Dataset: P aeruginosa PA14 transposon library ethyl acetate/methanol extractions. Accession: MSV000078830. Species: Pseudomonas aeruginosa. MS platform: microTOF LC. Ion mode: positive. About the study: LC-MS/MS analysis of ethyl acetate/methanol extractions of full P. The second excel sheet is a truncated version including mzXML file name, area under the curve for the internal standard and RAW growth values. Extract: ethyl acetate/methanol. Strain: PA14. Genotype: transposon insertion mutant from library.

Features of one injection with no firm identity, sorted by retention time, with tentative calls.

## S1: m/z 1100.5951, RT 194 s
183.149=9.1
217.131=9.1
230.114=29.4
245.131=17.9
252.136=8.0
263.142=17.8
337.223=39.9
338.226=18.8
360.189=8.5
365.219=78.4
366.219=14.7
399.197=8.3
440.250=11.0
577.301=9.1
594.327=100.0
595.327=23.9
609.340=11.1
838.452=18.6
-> The ion is C55H78N11O13+. Likely class: Carboxylic acids and derivatives. (p = 0.98).
Peaks: m/z 183.149 C10H19N2O+

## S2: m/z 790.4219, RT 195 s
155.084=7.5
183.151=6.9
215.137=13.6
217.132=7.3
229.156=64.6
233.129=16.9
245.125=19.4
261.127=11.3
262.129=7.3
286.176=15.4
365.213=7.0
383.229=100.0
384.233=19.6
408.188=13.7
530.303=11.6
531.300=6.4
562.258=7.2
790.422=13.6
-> Ion formula probably C41H56N7O9+. A better scan would help confirm this. (p = 0.72).
Chance of each structure for C41H55N7O9 [M+H]+: CCC(C)C(NC(=O)C1CCCN1C(=O)CNC(=O)C1CCCN1C(=O)C(Cc1ccccc1)NC(=O)C1CCCN1C(=O)C(N)Cc1ccc(O)cc1)C(=O)O: 42% | not listed: 58%
Peaks: m/z 790.422 precursor | m/z 261.127 C19H17O+ | m/z 245.125 C9H17N4O4+ | m/z 233.129 C13H17N2O2+ | m/z 229.156 C11H21N2O3+ | m/z 155.084 C12H11+

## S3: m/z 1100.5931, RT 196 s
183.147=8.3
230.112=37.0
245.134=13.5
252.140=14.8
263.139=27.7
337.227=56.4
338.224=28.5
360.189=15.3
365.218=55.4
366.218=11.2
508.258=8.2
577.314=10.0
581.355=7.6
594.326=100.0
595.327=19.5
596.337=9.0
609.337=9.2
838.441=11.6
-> The ion is C55H78N11O13+. (p = 0.98)

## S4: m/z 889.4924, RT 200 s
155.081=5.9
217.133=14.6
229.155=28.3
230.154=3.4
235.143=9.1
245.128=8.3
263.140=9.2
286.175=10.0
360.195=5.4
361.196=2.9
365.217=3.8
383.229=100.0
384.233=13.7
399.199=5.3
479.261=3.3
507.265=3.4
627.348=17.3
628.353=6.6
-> Tentatively CCC(C)C(NC(=O)C1CCCN1C(=O)CNC(=O)C1CCCN1C(=O)C(Cc1ccccc1)NC(=O)C1CCCN1C(=O)C(Cc1ccc(O)cc1)NC(=O)C(N)C(C)C)C(=O)O or a related isomer (C46H64N8O10, [M+H]+). Likely class: Carboxylic acids and derivatives. (p = 0.51).
Chance of each structure for C46H64N8O10 [M+H]+: CCC(C)C(NC(=O)C1CCCN1C(=O)CNC(=O)C1CCCN1C(=O)C(Cc1ccccc1)NC(=O)C1CCCN1C(=O)C(Cc1ccc(O)cc1)NC(=O)C(N)C(C)C)C(=O)O: 38% | not listed: 62%
Peaks: m/z 229.155 C11H21N2O3+ | m/z 217.133 C13H17N2O+ | m/z 155.081 C7H11N2O2+

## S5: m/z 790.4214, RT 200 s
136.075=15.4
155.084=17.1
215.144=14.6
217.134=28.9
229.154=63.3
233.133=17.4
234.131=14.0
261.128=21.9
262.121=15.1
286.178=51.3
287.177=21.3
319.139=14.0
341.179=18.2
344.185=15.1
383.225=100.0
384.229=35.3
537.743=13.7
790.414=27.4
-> [M+H]+ of C41H55N7O9; probably CCC(C)C(NC(=O)C1CCCN1C(=O)CNC(=O)C1CCCN1C(=O)C(Cc1ccccc1)NC(=O)C1CCCN1C(=O)C(N)Cc1ccc(O)cc1)C(=O)O or a near isomer. (p = 0.70).
Chance of each structure for C41H55N7O9 [M+H]+: CCC(C)C(NC(=O)C1CCCN1C(=O)CNC(=O)C1CCCN1C(=O)C(Cc1ccccc1)NC(=O)C1CCCN1C(=O)C(N)Cc1ccc(O)cc1)C(=O)O: 70% | not listed: 30%
Peaks: m/z 790.414 precursor | m/z 229.154 C11H21N2O3+ | m/z 217.134 C13H17N2O+ | m/z 215.144 C15H19O+ | m/z 155.084 C12H11+ | m/z 136.075 C8H10NO+

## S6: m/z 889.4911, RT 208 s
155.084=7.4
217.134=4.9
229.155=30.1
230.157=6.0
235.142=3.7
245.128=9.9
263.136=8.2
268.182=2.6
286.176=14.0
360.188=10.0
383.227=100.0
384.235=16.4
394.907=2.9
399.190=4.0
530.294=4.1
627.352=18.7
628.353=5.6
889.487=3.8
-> Tentatively CCC(C)C(NC(=O)C1CCCN1C(=O)CNC(=O)C1CCCN1C(=O)C(Cc1ccccc1)NC(=O)C1CCCN1C(=O)C(Cc1ccc(O)cc1)NC(=O)C(N)C(C)C)C(=O)O or a related isomer (C46H64N8O10, [M+H]+). Likely class: Carboxylic acids and derivatives. (p = 0.51).
Chance of each structure for C46H64N8O10 [M+H]+: CCC(C)C(NC(=O)C1CCCN1C(=O)CNC(=O)C1CCCN1C(=O)C(Cc1ccccc1)NC(=O)C1CCCN1C(=O)C(Cc1ccc(O)cc1)NC(=O)C(N)C(C)C)C(=O)O: 38% | not listed: 62%
Peaks: m/z 889.487 precursor | m/z 217.134 C13H17N2O+ | m/z 155.084 C12H11+

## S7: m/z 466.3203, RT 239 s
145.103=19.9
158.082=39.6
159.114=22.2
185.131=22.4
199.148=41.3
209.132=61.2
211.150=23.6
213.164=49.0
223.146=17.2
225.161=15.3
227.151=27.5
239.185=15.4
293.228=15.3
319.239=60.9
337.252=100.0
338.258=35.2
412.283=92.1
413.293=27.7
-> Tentatively glycocholic acid, CC(CCC(=O)NCC(=O)O)C1CCC2C3C(O)CC4CC(O)CCC4(C)C3CC(O)C12C (C26H43NO6, [M+H]+). (p = 0.54).
Chance of each structure for C26H43NO6 [M+H]+: glycocholic acid, CC(CCC(=O)NCC(=O)O)C1CCC2C3C(O)CC4CC(O)CCC4(C)C3CC(O)C12C: 54% | CC(CCC(=O)NCC(=O)O)C1CCC2C3(O)CCC4CC(O)CCC4(C)C3CC(O)C12C: 6% | not listed: 40%
Peaks: m/z 412.283 C26H38NO3+ (3 H2O lost) | m/z 337.252 C24H33O+ | m/z 319.239 C24H31+ | m/z 223.146 C17H19+ | m/z 213.164 C16H21+ | m/z 211.150 C16H19+ | m/z 209.132 C16H17+ | m/z 199.148 C15H19+ | m/z 185.131 C14H17+ | m/z 158.082 C7H12NO3+ | m/z 145.103 C11H13+

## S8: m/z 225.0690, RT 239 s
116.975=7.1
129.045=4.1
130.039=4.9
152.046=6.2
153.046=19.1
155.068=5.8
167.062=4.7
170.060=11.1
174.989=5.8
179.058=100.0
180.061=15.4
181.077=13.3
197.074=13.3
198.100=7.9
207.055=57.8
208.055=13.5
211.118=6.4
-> The ion is C13H9N2O2+. Some main peaks are unassigned, so the spectrum may be mixed.

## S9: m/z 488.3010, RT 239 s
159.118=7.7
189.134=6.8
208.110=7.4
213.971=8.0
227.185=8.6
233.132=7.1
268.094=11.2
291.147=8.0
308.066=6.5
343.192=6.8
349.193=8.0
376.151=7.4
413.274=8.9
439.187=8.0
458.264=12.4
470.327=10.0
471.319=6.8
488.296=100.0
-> Tentatively glycocholic acid, CC(CCC(=O)NCC(=O)O)C1CCC2C3C(O)CC4CC(O)CCC4(C)C3CC(O)C12C (C26H43NO6, [M+Na]+). Likely class: Steroids and steroid derivatives. Another ion of the same compound would help confirm this. (p = 0.53).
Peaks: m/z 488.296 precursor | m/z 343.192 C19H28NaO4+ | m/z 159.118 C12H15+

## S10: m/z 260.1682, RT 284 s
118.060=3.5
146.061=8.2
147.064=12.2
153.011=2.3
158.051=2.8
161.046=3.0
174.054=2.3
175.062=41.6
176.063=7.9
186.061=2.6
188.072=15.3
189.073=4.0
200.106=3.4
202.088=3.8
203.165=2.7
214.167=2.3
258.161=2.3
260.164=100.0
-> Likely formula C16H21NO2 ([M+H]+, ion C16H22NO2+). (p = 0.75).
Chance of each structure for C16H21NO2 [M+H]+: 2-heptyl-3-hydroxy-4(1H)-Quinolone, CCCCCCCc1nc2ccccc2c(O)c1O: 25% | not listed: 75%
Peaks: m/z 202.088 C12H12NO2+ (C4H10 lost) | m/z 200.106 C13H14NO+ (C3H8O lost) | m/z 188.072 C11H10NO2+ (C5H12 lost) | m/z 174.054 C10H8NO2+ (C6H14 lost) | m/z 146.061 C9H8NO+

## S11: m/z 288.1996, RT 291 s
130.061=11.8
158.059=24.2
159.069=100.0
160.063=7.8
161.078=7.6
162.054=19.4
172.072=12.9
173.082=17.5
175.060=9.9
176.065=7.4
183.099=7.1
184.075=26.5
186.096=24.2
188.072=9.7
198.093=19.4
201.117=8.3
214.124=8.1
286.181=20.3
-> Ion formula probably C18H26NO2+. Likely class: Quinolines and derivatives. A better scan would help confirm this. (p = 0.85).
Peaks: m/z 214.124 C14H16NO+ (C4H10O lost) | m/z 188.072 C11H10NO2+ | m/z 162.054 C9H8NO2+ | m/z 158.059 C10H8NO+

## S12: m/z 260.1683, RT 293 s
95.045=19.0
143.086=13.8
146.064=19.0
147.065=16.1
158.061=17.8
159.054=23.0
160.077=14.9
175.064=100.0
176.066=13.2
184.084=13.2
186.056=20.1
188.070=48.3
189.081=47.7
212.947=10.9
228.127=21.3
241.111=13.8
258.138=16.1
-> Reads as calcium adduct ion (CaC15H26N+). A better scan would help confirm this. (p = 0.70)

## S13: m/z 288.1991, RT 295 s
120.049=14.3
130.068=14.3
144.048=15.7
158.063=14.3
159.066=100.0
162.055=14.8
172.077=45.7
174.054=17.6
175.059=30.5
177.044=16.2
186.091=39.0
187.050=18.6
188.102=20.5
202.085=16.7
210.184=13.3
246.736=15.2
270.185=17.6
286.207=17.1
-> Ion formula probably C18H26NO2+. Likely class: Quinolines and derivatives. (p = 0.55).
Peaks: m/z 270.185 C18H24NO+ (H2O lost) | m/z 202.085 C12H12NO2+ (C6H14 lost) | m/z 186.091 C12H12NO+ | m/z 174.054 C10H8NO2+ | m/z 172.077 C11H10NO+ | m/z 162.055 C9H8NO2+

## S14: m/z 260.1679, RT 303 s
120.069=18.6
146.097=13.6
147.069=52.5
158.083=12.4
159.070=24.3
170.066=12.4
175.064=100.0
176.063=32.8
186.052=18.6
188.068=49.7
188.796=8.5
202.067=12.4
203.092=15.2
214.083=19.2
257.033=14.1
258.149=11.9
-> Likely formula C16H21NO2 ([M+H]+, ion C16H22NO2+). (p = 0.74).
Chance of each structure for C16H21NO2 [M+H]+: 2-heptyl-3-hydroxy-4(1H)-Quinolone, CCCCCCCc1nc2ccccc2c(O)c1O: 37% | not listed: 63%
Peaks: m/z 188.068 C11H10NO2+ (C5H12 lost) | m/z 146.097 C10H12N+

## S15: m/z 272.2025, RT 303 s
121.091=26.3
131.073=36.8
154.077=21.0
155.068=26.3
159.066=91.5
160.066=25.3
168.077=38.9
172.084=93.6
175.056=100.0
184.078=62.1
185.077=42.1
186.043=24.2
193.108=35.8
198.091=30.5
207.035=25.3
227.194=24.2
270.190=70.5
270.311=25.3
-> The ion is C18H26NO+. A better scan would help confirm this. Some main peaks are unassigned, so the spectrum may be mixed.
